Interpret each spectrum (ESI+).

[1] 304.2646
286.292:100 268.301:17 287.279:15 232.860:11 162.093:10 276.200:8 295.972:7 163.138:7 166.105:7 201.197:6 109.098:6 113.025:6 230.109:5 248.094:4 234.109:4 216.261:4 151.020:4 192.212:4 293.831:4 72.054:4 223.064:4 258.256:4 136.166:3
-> Ion formula C18H35NNaO+; adduct and structure open. This ion alone may not settle the call. Retention time: 2292 s.

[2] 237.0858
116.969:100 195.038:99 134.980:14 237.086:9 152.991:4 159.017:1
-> Likely calcium adduct ion: CaC8H21O3S+. (p = 0.93). Retention time: 2296 s.

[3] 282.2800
282.282:100[C18H36NO+ precursor] 265.256:22[C18H33O+ (NH3 lost)] 247.245:20[C18H31+ (H2O + NH3 lost)] 97.102:7[C7H13+] 114.093:5[C6H12NO+] 128.108:5[C7H14NO+] 111.118:5[C8H15+] 149.134:5[C11H17+] 135.118:4[C10H15+] 95.087:4[C7H11+] 142.124:4[C8H16NO+] 163.150:3 109.102:3[C8H13+] 156.140:3[C9H18NO+] 121.102:3[C9H13+] 170.156:3[C10H20NO+] 100.077:3[C5H10NO+] 123.118:3[C9H15+] 177.166:2 184.172:2[C11H22NO+ (C7H14 lost)] 125.097:2[C8H13O+] 111.082:2[C7H11O+] 198.187:2[C12H24NO+ (C6H12 lost)] 139.113:2[C9H15O+] 191.182:2 212.203:2[C13H26NO+ (C5H10 lost)] 137.134:2[C10H17+] 226.219:2[C14H28NO+ (C4H8 lost)] 125.134:2[C9H17+] 153.129:2[C10H17O+] 97.066:2[C6H9O+] 165.166:1[C12H21+] 151.150:1[C11H19+] 107.087:1[C8H11+] 167.145:1[C11H19O+] 181.161:1[C12H21O+]
-> A weak lead: FA 18:1 amide, C18H35NO, [M+H]+. (p = 0.53). Retention time: 2305 s.

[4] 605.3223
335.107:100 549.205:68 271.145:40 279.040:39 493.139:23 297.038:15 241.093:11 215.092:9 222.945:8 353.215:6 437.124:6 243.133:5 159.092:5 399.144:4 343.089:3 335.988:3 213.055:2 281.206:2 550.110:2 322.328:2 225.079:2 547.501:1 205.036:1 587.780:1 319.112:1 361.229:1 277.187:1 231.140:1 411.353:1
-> Ion formula C33H51O6P2+; adduct and structure open. A better scan would help confirm this. Retention time: 2310 s.

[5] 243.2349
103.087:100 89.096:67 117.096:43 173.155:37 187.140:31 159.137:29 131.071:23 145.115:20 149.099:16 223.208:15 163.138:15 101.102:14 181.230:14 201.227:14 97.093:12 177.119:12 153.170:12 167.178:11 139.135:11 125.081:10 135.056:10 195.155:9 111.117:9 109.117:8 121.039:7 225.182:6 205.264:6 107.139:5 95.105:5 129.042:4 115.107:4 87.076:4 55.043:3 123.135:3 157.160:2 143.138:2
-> Ion formula C15H31O2+; adduct and structure open. A better scan would help confirm this. Some main peaks are unassigned, so the spectrum may be mixed. Retention time: 2312 s.

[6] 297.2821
243.236:100[C15H31O2+ (C4H6 lost)] 225.209:19 279.270:10[C19H35O+ (H2O lost)] 280.270:8 223.213:7 205.196:5 262.268:4 241.235:3 261.285:3 109.147:2 125.130:2 95.132:2 149.160:1 97.088:1
-> Best ion formula, uncertain: C19H37O2+. A better scan would help confirm this. (p = 0.79). Retention time: 2337 s.
Possible structures for C19H36O2 [M+H]+ (probability): cyclobutyl pentadecanoate, CCCCCCCCCCCCCCC(=O)OC1CCC1 (0.19); other (0.81)

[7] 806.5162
588.386:100 370.200:56 589.359:22 241.097:9[C12H14N2NaO2+] 371.242:8 184.084:5[C5H14NO6+] 600.380:4 487.206:3 535.505:3 788.606:2 747.582:2 789.848:2 242.081:2 382.282:1 547.628:1 746.425:1 793.471:1
-> Ion C48H69N3NaO6+, likely [M+Na]+ of C48H69N3O6; structure open. A better scan would help confirm this. (p = 0.75). Retention time: 2348 s.
Possible structures for C48H69N3O6 [M+Na]+ (probability): Irganox 3114, CC(C)(C)c1cc(Cn2c(=O)n(Cc3cc(C(C)(C)C)c(O)c(C(C)(C)C)c3)c(=O)n(Cc3cc(C(C)(C)C)c(O)c(C(C)(C)C)c3)c2=O)cc(C(C)(C)C)c1O (0.30); other (0.70)

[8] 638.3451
582.275:100[C29H46NO7P2+ (C4H8 lost)] 621.316:46[C33H51O7P2+ (NH3 lost)] 581.262:21 353.166:8 583.214:5 354.196:5 526.238:3 525.350:1 622.054:1
-> Best ion formula, uncertain: C33H54NO7P2+. This ion alone may not settle the call. (p = 0.68). Retention time: 2352 s.

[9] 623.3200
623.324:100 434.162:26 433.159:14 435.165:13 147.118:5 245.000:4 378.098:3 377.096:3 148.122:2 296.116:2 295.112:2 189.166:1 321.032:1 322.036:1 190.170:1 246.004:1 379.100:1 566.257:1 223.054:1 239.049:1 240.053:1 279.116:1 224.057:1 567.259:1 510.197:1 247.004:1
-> Ion C33H51O7P2+, likely [M+H]+ of C33H50O7P2; structure open. What was isolated is the M+2 isotope of that ion. (p = 0.76). Retention time: 2355 s.

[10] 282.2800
282.282:100[C18H36NO+ precursor] 265.256:24[C18H33O+ (NH3 lost)] 247.245:20[C18H31+ (H2O + NH3 lost)] 97.102:7[C7H13+] 114.093:6[C6H12NO+] 111.118:5[C8H15+] 135.118:5[C10H15+] 128.108:5[C7H14NO+] 149.134:5[C11H17+] 95.087:4[C7H11+] 109.102:4[C8H13+] 142.124:4[C8H16NO+] 100.077:3[C5H10NO+] 121.102:3[C9H13+] 156.140:3[C9H18NO+] 163.150:3 170.156:3[C10H20NO+] 123.118:3[C9H15+] 184.171:2[C11H22NO+ (C7H14 lost)] 111.082:2[C7H11O+] 139.113:2[C9H15O+] 125.097:2[C8H13O+] 177.166:2 125.134:2[C9H17+] 212.203:2[C13H26NO+ (C5H10 lost)] 226.219:2[C14H28NO+ (C4H8 lost)] 198.187:2[C12H24NO+ (C6H12 lost)] 97.066:2[C6H9O+] 191.181:2 153.129:2[C10H17O+] 137.134:2[C10H17+] 151.150:2[C11H19+] 165.166:1[C12H21+] 167.145:1[C11H19O+] 195.176:1[C13H23O+ (C5H13N lost)] 107.087:1
-> A weak lead: FA 18:1 amide, C18H35NO, [M+H]+. (p = 0.53). Retention time: 2368 s.

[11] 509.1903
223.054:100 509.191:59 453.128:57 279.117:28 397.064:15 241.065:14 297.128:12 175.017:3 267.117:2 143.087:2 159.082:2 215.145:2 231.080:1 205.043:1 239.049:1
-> Reads as metal adduct ion. (p = 0.66). Retention time: 2370 s.

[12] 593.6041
310.286:100 452.407:62 284.324:38 575.516:19 309.325:15 327.328:4[C21H43O2+] 576.431:3 293.298:3 311.152:2 275.304:2 521.342:2 533.412:2 285.174:2 537.119:1 584.971:1 557.812:1 312.327:1 487.167:1
-> [M+H]+ of C38H76N2O2; a weak lead is CCCCCCCCCCCCCCCCCC(=O)NCCNC(=O)CCCCCCCCCCCCCCCCC or something close to it. A better scan would help confirm this. (p = 0.61). Retention time: 2379 s.
Possible structures for C38H76N2O2 [M+H]+ (probability): CCCCCCCCCCCCCCCCCC(=O)NCCNC(=O)CCCCCCCCCCCCCCCCC (0.61); other (0.39)

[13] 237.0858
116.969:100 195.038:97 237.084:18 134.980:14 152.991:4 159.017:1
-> Likely calcium adduct ion: CaC8H21O3S+. (p = 0.93). Retention time: 2379 s.

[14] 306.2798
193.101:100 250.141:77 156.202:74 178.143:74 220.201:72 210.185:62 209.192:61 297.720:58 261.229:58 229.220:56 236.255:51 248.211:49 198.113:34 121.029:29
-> Best ion formula, uncertain: C18H37NNaO+. This ion alone may not settle the call. Retention time: 2385 s.

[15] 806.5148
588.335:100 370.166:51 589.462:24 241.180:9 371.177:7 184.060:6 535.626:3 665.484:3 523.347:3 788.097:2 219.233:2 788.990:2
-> Ion C48H69N3NaO6+, likely [M+Na]+ of C48H69N3O6; structure open. A better scan would help confirm this. (p = 0.75). Retention time: 2408 s.
Possible structures for C48H69N3O6 [M+Na]+ (probability): Irganox 3114, CC(C)(C)c1cc(Cn2c(=O)n(Cc3cc(C(C)(C)C)c(O)c(C(C)(C)C)c3)c(=O)n(Cc3cc(C(C)(C)C)c(O)c(C(C)(C)C)c3)c2=O)cc(C(C)(C)C)c1O (0.30); other (0.70)

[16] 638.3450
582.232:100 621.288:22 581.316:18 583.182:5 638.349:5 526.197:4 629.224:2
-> Best ion formula, uncertain: C33H54NO7P2+. This ion alone may not settle the call. Some main peaks are unassigned, so the spectrum may be mixed. Retention time: 2418 s.

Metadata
Species: Mus musculus
MS platform: LTQ Orbitrap Velos
Study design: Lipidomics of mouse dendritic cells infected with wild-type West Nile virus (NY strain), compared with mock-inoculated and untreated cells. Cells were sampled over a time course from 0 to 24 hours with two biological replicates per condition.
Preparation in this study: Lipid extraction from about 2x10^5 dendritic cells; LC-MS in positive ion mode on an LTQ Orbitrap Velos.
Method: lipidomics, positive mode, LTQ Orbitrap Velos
Material: dendritic cells
Time: 12 h
Treatment: West Nile virus wild type (WNV-NY)
Project: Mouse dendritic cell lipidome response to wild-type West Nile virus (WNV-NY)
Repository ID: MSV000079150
